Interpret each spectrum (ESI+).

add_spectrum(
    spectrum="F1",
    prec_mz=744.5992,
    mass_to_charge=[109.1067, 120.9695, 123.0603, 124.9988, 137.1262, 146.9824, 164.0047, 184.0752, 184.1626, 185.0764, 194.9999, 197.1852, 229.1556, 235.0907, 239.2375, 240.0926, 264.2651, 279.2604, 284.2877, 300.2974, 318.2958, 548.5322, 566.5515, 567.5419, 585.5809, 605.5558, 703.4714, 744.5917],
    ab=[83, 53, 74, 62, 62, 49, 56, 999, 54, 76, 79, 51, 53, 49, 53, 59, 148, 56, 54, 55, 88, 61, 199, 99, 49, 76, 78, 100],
    ion=["", "", "", "", "", "", "", "C12H10NO+", "", "", "", "", "", "", "C16H31O+", "", "", "", "", "", "", "", "", "C35H71N2O3+", "", "", "", "C41H83N3O6P+ precursor"]
)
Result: C41H83N3O6P+; most likely C41H79N2O6P as [M+NH4]+. No structure assigned. Class: Sphingolipids. tR 11.9 min.

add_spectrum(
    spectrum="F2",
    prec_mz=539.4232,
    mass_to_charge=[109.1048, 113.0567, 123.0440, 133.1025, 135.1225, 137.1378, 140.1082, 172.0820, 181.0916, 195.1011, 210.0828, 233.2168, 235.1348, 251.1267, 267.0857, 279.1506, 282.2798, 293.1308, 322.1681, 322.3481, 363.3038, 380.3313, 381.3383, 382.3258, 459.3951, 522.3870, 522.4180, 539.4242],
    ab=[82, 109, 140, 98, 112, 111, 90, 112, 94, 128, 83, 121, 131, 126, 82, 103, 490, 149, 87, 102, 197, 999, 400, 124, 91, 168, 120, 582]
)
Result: Fragments with one fitting formula: 123.0440 C7H7O2+. tR 11.1 min.

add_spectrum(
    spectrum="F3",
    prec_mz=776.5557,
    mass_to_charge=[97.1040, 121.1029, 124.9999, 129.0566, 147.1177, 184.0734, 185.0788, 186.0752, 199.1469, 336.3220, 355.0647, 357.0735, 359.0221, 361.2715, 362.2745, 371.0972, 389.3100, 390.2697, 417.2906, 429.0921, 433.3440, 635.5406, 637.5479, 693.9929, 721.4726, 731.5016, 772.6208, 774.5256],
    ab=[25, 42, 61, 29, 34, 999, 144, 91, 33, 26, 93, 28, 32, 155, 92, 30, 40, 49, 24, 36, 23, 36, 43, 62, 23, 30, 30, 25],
    ion=["", "", "C2H6O4P+", "", "", "C5H15NO4P+", "", "", "", "", "", "", "", "C23H37O3+", "", "", "", "", "", "", "", "", "", "", "", "", "", ""]
)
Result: Ion formula probably C45H79NO7P+. Class: Glycerophospholipids. tR 10.8 min.

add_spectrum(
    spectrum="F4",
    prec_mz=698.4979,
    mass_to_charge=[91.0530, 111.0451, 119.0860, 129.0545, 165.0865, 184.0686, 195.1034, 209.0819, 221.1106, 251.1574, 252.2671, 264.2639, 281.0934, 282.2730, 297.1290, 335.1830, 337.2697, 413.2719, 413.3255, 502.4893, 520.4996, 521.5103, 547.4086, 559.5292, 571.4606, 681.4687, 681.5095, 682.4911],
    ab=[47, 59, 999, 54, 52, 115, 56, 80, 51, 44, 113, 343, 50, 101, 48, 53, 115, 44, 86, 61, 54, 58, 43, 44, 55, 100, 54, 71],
    ion=["C7H7+", "", "C9H11+", "C6H9O3+", "", "", "", "", "", "", "C17H34N+", "", "", "", "", "C19H27O5+", "", "", "C24H45O5+", "", "", "", "", "", "", "C42H65O7+", "", ""]
)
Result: Ion formula probably C42H68NO7+. tR 11.3 min.

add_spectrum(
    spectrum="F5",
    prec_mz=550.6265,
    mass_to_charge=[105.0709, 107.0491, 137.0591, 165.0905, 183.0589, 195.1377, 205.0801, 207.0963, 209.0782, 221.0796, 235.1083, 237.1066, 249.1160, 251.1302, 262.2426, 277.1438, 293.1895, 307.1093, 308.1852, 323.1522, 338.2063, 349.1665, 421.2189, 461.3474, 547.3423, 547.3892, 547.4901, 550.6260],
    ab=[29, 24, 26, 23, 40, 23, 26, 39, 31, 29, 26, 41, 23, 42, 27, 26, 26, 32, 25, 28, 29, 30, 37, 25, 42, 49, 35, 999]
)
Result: Ion formula probably C38H80N+. A better scan would help confirm this. tR 12.0 min.

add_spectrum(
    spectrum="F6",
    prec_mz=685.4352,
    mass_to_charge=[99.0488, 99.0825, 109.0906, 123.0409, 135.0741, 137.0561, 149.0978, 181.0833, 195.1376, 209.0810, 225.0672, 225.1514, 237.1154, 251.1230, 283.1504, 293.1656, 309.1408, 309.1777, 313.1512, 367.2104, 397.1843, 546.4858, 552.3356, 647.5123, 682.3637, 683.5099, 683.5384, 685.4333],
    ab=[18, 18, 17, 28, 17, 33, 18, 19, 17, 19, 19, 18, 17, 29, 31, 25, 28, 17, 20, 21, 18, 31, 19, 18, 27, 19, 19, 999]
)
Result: Ion formula probably C42H63NaO4P+. This ion alone may not settle the call. tR 12.0 min.

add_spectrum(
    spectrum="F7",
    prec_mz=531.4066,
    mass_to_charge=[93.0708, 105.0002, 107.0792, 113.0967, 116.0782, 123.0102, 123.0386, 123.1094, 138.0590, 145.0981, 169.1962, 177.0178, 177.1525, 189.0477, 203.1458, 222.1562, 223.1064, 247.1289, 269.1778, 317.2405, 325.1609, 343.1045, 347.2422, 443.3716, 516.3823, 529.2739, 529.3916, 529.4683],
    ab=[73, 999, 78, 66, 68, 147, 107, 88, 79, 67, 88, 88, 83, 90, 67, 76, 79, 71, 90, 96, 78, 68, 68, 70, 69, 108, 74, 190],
    ion=["", "C3H5O2S+", "", "C7H13O+", "", "C3H7O3S+", "", "", "", "", "", "", "", "", "C11H23OS+", "", "", "", "", "", "", "", "", "", "", "", "", ""]
)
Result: C30H59O5S+; most likely C30H58O5S as [M+H]+. No structure assigned. Class: Carboxylic acids and derivatives. tR 11.0 min.
Structure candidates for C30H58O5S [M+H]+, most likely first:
  Didodecyl 3,3'-sulphinylbispropionate, CCCCCCCCCCCCOC(=O)CC[S+]([O-])CCC(=O)OCCCCCCCCCCCC: 0.43
  something else: 0.57

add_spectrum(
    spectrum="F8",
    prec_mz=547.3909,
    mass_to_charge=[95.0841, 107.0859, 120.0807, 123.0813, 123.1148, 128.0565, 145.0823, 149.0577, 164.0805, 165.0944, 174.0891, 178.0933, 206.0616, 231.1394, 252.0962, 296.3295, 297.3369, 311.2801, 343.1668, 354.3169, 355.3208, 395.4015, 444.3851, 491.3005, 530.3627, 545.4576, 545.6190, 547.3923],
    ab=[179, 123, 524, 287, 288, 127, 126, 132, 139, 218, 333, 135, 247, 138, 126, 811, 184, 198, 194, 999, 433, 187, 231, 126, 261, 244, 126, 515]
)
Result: Losses from the precursor: NH3 to 530.3627. Fragments with one fitting formula: 164.0805 C8H10N3O+, 120.0807 C8H10N+, 107.0859 C8H11+. Often a marker: 120.0807 (phenylalanine immonium); isomers are possible. tR 10.9 min.

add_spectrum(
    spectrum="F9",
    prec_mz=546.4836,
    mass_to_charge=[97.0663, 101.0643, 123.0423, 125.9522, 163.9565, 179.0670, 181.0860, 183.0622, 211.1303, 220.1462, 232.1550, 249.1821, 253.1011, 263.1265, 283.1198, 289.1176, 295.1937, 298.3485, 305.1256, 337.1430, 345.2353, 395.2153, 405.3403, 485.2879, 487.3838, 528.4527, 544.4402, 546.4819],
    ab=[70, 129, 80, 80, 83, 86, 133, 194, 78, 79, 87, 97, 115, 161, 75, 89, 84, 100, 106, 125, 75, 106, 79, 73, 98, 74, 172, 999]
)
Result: Composition C33H65NNaO3+; not identified further. This ion alone may not settle the call. tR 12.0 min.

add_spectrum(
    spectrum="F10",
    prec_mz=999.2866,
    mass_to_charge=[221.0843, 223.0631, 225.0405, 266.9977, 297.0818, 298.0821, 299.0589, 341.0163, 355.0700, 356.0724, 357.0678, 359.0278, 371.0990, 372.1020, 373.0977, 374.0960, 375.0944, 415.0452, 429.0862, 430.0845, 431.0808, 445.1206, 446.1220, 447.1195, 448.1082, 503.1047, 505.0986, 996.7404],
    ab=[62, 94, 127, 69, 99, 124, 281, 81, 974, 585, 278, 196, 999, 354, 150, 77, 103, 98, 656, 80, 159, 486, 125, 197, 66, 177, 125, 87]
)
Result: Likely siloxane background ion. tR 11.4 min.

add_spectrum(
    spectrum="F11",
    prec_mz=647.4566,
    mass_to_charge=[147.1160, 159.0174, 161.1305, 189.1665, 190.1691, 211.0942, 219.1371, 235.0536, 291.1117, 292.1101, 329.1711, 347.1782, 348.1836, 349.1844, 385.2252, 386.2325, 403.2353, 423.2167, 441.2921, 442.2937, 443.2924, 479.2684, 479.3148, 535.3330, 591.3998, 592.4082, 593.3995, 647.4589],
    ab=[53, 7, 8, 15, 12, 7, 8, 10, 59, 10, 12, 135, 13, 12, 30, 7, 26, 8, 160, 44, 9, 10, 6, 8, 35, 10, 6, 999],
    ion=["C11H15+", "", "", "", "", "", "", "", "", "", "", "C27H23+", "", "", "", "", "", "", "", "", "", "C30H40O3P+", "", "C34H48O3P+", "", "", "", "C42H64O3P+ precursor"]
)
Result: C42H64O3P+; most likely C42H63O3P as [M+H]+. No structure assigned. Class: Benzene and substituted derivatives. A better scan would help confirm this. tR 11.9 min.
Structure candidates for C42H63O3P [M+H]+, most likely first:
  Irgafos 168, CC(C)(C)c1ccc(OP(Oc2ccc(C(C)(C)C)cc2C(C)(C)C)Oc2ccc(C(C)(C)C)cc2C(C)(C)C)c(C(C)(C)C)c1: 0.13
  tris(3,5-ditert-butylphenyl) phosphite, CC(C)(C)c1cc(OP(Oc2cc(C(C)(C)C)cc(C(C)(C)C)c2)Oc2cc(C(C)(C)C)cc(C(C)(C)C)c2)cc(C(C)(C)C)c1: 0.04
  something else: 0.83

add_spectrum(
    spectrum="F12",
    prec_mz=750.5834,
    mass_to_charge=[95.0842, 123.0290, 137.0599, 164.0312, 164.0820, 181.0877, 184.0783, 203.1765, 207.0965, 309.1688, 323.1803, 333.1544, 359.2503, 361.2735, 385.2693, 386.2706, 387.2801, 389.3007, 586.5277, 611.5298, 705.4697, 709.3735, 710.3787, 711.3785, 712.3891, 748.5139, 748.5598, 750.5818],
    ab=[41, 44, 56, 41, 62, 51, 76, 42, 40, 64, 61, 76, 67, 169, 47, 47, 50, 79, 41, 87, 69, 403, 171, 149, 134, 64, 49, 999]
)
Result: Ion formula probably C44H80NO8+. A better scan would help confirm this. tR 12.3 min.

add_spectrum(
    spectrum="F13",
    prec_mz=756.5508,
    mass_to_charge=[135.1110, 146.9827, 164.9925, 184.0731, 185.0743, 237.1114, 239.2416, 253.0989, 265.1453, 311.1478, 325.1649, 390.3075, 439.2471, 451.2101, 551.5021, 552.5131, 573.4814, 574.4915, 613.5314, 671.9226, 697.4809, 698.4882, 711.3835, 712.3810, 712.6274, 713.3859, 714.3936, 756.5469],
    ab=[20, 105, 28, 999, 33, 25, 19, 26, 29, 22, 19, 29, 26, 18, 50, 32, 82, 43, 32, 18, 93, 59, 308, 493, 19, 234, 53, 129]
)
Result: Likely the lipid PC 34:3 (C42H78NO8P, [M+H]+). tR 11.7 min.

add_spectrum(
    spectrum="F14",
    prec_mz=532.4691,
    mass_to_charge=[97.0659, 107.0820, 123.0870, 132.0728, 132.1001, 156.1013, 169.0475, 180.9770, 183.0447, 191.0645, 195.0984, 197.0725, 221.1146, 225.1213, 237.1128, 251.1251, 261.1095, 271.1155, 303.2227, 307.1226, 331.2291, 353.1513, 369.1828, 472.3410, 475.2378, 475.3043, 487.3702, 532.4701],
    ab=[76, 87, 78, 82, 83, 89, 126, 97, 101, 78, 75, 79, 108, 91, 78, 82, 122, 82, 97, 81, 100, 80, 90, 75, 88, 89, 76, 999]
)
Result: Ion formula probably C32H63NNaO3+. This ion alone may not settle the call. tR 11.4 min.

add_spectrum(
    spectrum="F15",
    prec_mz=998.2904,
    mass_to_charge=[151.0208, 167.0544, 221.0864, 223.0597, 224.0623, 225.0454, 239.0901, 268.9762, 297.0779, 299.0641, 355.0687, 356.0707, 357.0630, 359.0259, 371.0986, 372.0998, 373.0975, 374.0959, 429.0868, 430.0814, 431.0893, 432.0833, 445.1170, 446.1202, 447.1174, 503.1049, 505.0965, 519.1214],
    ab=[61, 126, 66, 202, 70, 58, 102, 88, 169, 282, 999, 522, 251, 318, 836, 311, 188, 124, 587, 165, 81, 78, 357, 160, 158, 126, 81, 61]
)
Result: Likely siloxane background ion. tR 11.5 min.

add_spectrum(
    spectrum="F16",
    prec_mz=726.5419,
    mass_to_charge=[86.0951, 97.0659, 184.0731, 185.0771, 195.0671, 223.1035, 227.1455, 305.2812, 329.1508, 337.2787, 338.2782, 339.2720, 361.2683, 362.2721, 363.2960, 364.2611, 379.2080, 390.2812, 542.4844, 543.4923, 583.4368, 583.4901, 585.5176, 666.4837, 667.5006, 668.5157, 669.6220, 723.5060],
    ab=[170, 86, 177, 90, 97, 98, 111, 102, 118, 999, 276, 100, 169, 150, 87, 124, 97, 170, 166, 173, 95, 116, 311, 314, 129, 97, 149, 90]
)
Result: Composition C41H77NO7P+; not identified further. A better scan would help confirm this. tR 11.9 min.

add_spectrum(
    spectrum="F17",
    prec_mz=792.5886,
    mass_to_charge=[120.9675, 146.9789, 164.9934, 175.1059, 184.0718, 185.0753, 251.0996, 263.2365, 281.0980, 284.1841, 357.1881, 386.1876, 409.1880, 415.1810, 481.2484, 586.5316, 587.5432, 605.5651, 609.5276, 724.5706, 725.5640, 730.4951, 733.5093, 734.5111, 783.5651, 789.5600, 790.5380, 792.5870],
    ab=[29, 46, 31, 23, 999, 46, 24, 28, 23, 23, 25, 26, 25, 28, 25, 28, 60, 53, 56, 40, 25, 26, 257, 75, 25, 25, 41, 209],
    ion=["", "", "", "", "C9H12O4+•", "", "", "", "", "", "", "", "", "", "", "", "", "C43H73O+", "", "", "", "", "", "", "", "", "", "C46H83NO7P+ precursor"]
)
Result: Ion formula probably C46H83NO7P+. Class: Glycerophospholipids. A better scan would help confirm this. tR 11.5 min.

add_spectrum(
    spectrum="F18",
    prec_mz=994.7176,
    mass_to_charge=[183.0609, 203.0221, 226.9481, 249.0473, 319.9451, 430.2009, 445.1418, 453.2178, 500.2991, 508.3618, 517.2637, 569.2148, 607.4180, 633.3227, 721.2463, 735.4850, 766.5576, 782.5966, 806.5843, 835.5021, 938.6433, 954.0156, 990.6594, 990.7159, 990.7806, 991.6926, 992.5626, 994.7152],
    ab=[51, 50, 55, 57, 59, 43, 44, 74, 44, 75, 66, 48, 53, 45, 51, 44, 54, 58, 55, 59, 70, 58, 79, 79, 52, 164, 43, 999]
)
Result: Composition C54H101NNaO13+; not identified further. This ion alone may not settle the call. tR 12.3 min.

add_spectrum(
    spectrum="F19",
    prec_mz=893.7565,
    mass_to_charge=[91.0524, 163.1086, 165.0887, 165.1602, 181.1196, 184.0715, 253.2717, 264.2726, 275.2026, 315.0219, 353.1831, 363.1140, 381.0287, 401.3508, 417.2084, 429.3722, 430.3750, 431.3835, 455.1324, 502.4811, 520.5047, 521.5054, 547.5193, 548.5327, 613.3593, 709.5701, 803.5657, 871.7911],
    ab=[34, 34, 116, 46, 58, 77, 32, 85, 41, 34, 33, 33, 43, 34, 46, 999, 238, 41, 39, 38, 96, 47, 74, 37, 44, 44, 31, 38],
    ion=["", "", "", "", "", "", "", "", "", "", "", "", "", "", "", "C29H49O2+", "", "", "", "", "", "", "", "", "", "", "", ""]
)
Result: Ion formula probably C58H101O6+. A better scan would help confirm this. tR 10.9 min.

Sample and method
Sample origin: Homo sapiens
Acquired on: maXis
Sample metadata: material: sputum; clinical group: cystic fibrosis; method: Bruker maXis Impact II, C18 reversed-phase LC-MS/MS; extract: ethyl acetate and methanol
Dataset: Longitudinal CF Sputum Samples
Accession: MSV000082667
